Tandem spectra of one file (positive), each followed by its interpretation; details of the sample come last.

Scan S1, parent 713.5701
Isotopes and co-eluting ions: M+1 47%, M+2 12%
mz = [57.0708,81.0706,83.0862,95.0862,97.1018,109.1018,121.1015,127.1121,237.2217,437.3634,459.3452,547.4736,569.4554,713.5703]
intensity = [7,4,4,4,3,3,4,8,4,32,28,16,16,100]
Tentative composition C43H78NaO6+. tR 882 s. Collision energy 27.5.
Fragment ions: 713.5703 C43H78NaO6+ precursor; 569.4554 C35H62NaO4+; 459.3452 C27H48NaO4+; 237.2217 C16H29O+; 127.1121 C8H15O+; 121.1015 C9H13+; 109.1018 C8H13+; 97.1018 C7H13+; 95.0862 C7H11+; 83.0862 C6H11+; 81.0706 C6H9+; 57.0708 C4H9+

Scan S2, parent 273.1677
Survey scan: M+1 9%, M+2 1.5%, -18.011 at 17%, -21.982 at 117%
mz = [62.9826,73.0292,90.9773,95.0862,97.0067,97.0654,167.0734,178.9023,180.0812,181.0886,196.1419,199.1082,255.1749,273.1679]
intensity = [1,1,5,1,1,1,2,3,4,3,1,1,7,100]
Ion formula C12H26NaO5+; adduct and structure open. Another ion of the same compound would help confirm this. tR 882 s. Collision energy 27.5.

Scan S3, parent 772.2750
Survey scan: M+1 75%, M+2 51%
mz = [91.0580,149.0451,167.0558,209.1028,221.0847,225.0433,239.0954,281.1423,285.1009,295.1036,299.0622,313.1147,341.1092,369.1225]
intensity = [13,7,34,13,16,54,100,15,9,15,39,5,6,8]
Reads as siloxane background ion. Confidence 0.95. tR 883 s. Collision energy 27.5.

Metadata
Species: Homo sapiens
MS platform: Thermo Q Exactive Orbitrap
Preparation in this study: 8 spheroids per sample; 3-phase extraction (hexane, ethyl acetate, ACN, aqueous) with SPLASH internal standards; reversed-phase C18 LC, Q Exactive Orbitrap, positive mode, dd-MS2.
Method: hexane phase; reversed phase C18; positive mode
Time: day 12
Strain: TERT-hWA
Treatment: adipogenic differentiation cocktail
Material: Adipocyte spheroids
Extract: hexane phase
Data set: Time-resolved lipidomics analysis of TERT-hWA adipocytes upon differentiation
